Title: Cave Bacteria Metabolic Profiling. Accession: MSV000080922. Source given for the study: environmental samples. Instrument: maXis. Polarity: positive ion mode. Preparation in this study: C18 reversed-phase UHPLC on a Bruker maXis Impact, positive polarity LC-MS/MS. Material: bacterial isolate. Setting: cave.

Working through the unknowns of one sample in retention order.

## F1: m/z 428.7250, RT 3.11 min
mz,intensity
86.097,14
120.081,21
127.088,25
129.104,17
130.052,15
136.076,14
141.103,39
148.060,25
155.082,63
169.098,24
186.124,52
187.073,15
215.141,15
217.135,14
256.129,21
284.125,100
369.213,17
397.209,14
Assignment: Small ions: 129.104 C6H13N2O+, 86.097 C5H12N+.

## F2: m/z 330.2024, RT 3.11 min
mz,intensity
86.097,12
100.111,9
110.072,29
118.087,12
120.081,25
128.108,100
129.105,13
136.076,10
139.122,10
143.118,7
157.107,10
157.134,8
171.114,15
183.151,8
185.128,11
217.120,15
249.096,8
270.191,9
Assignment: C15H28N3O5+; most likely C15H27N3O5 as [M+H]+. No structure assigned. A better scan would help confirm this. Confidence 0.83.
Peak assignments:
  86.097 C5H12N+
  100.111 C6H14N+
  110.072 C5H8N3+
  118.087 C5H12NO2+
  120.081 C8H10N+
  128.108 C7H14NO+
  136.076 C8H10NO+
  139.122 C8H15N2+
  143.118 C7H15N2O+
  157.134 C8H17N2O+
  171.114 C8H15N2O2+
  183.151 C10H19N2O+
  185.128 C9H17N2O2+

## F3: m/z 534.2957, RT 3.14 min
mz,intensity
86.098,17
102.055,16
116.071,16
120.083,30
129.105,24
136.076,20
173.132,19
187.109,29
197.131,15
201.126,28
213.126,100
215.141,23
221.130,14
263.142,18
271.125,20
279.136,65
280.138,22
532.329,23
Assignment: Small ions: 116.071 C5H10NO2+, 102.055 C4H8NO2+, 86.098 C5H12N+. Possible markers: 86.098 (leucine or isoleucine immonium).

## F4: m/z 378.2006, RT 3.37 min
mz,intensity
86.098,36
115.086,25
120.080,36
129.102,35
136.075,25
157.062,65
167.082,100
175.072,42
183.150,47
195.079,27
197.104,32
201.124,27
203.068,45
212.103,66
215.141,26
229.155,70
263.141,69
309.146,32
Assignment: Probably not a sample metabolite as such: magnesium adduct ion, MgC18H30N2O5+. Confidence 0.60.

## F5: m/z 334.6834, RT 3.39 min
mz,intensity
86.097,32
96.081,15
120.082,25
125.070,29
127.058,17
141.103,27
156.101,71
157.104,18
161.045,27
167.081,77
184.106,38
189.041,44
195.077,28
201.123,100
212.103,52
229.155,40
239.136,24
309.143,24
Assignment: Small ions: 86.097 C5H12N+. Possible markers: 86.097 (leucine or isoleucine immonium).

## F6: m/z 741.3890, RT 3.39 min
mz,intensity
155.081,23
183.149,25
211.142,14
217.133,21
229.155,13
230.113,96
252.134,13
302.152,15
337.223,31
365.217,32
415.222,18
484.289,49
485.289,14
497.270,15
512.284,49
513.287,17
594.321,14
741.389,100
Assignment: [M+H]+ of C36H52N8O9; a weak lead is CCC(C)C(NC(=O)C1CCCN1C(=O)CNC(=O)C1CCCN1C(=O)C(N)Cc1ccccc1)C(=O)N1CCCC1C(=O)NC(CC(N)=O)C(=O)O or something close to it. Confidence 0.52.
Peak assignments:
  155.081 C7H11N2O2+
  183.149 C10H19N2O+
  217.133 C13H17N2O+
  229.155 C11H21N2O3+
  252.134 C12H18N3O3+
  741.389 C36H53N8O9+ precursor
Candidates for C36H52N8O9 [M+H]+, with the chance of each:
  CCC(C)C(NC(=O)C1CCCN1C(=O)CNC(=O)C1CCCN1C(=O)C(N)Cc1ccccc1)C(=O)N1CCCC1C(=O)NC(CC(N)=O)C(=O)O, p=0.52
  CC(C)CC(NC(=O)C1CCCN1C(=O)CNC(=O)C1CCCN1C(=O)C(N)Cc1ccccc1)C(=O)N1CCCC1C(=O)NC(CC(N)=O)C(=O)O (in silico), p=0.03
  not listed, p=0.45

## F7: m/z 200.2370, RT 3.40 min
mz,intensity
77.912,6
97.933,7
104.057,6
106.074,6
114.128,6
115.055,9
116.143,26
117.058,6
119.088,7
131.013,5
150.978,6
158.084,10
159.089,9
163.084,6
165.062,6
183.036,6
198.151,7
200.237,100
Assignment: Tentative composition C13H30N+.

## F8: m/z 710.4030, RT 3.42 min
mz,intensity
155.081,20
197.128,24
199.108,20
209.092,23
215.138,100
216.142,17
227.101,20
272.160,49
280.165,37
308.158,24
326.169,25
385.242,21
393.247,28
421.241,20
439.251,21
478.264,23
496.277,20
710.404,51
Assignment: [M+H]+ of C33H55N7O10; a weak lead is CC(C)CC(NC(=O)C(NC(=O)C1CCCN1C(=O)C(N)CCC(=O)O)C(C)C)C(=O)NCC(=O)N1CCCC1C(=O)NC(C(=O)O)C(C)C or something close to it. Likely class: Polypeptides. Confidence 0.64.
Peak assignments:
  155.081 C7H11N2O2+
  197.128 C10H17N2O2+
  199.108 C9H15N2O3+
  209.092 C10H13N2O3+
  215.138 C10H19N2O3+
  710.404 C33H56N7O10+ precursor
Candidates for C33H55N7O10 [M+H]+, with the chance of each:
  CC(C)CC(NC(=O)C(NC(=O)C1CCCN1C(=O)C(N)CCC(=O)O)C(C)C)C(=O)NCC(=O)N1CCCC1C(=O)NC(C(=O)O)C(C)C, p=0.64
  not listed, p=0.36

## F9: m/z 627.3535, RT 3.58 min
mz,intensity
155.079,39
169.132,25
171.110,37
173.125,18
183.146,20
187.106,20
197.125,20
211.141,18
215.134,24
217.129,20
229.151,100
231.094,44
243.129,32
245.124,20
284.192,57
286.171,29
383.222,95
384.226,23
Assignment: C32H47N6O7+; most likely C32H46N6O7 as [M+H]+. No structure assigned. Confidence 0.75.
Peak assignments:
  197.125 C5H17N4O4+
  211.141 C6H19N4O4+
  217.129 C8H17N4O3+
  243.129 C6H19N4O6+
  245.124 C9H17N4O4+
  284.192 C9H26N5O5+
  286.171 C8H24N5O6+
Candidates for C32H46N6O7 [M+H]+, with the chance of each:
  Isoleucine, L-prolyl-phenylalanyl-prolylglycyl-prolyl-, CCC(C)C(NC(=O)C1CCCN1C(=O)CNC(=O)C1CCCN1C(=O)C(Cc1ccccc1)NC(=O)C1CCCN1)C(=O)O, p=0.38
  not listed, p=0.62

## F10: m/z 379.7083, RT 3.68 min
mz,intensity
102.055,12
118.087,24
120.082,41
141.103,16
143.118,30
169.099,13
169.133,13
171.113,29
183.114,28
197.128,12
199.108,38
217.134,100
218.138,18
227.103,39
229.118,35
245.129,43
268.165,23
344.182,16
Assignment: Small ions: 118.087 C5H12NO2+, 102.055 C4H8NO2+.

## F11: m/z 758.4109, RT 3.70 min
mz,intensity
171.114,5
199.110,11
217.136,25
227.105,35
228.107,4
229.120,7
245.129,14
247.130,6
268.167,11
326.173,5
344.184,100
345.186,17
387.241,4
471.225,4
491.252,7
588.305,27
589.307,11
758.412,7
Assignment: C37H56N7O10+; most likely C37H55N7O10 as [M+H]+. No structure assigned. Likely class: Carboxylic acids and derivatives. Confidence 0.88.
Peak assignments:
  171.114 C8H15N2O2+
  217.136 C13H17N2O+
  245.129 C14H17N2O2+
  758.412 C37H56N7O10+ precursor
Candidates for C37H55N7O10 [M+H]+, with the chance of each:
  CC(NC(=O)C(N)C(C)C)C(=O)N1CCCC1C(=O)NC(Cc1ccccc1)C(=O)N1CCCC1C(=O)NC(CCC(=O)O)C(=O)NC(C(=O)O)C(C)C (in silico), p=0.22
  not listed, p=0.78

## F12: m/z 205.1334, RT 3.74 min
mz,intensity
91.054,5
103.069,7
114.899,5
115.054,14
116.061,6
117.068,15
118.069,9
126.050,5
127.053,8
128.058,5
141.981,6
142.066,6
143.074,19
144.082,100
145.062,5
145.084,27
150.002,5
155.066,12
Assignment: C12H17N2O+; most likely C12H16N2O as [M+H]+. No structure assigned. Likely class: Indoles and derivatives. A better scan would help confirm this. Confidence 0.72.
Peak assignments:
  91.054 C7H7+
  115.054 C9H7+ loss of C3H10N2O
  127.053 C10H7+ loss of C2H10N2O
  142.066 C10H8N+ loss of C2H9NO
  144.082 C10H10N+ loss of C2H7NO

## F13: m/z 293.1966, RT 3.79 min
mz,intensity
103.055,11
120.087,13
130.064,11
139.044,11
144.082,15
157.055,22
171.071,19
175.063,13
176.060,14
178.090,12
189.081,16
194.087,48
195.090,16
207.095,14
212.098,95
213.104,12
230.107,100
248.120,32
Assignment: Unknown.

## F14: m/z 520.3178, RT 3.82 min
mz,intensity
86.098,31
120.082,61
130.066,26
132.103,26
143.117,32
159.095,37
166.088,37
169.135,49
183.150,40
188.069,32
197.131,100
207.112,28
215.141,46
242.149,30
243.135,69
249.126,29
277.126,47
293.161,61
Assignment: Small ions: 86.098 C5H12N+. Possible markers: 86.098 (leucine or isoleucine immonium).

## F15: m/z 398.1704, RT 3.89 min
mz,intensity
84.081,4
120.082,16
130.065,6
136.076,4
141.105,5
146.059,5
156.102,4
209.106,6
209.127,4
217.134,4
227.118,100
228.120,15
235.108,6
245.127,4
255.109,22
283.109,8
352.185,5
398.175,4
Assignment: C21H24N3O5+; most likely C21H23N3O5 as [M+H]+. No structure assigned. A better scan would help confirm this. Confidence 0.71.
Peak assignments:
  120.082 C8H10N+
  130.065 C9H8N+
  146.059 C9H8NO+
  156.102 C8H14NO2+
  209.106 C14H13N2+
  227.118 C14H15N2O+
  235.108 C12H15N2O3+
  245.127 C14H17N2O2+
  283.109 C16H15N2O3+
  398.175 C21H24N3O5+ precursor
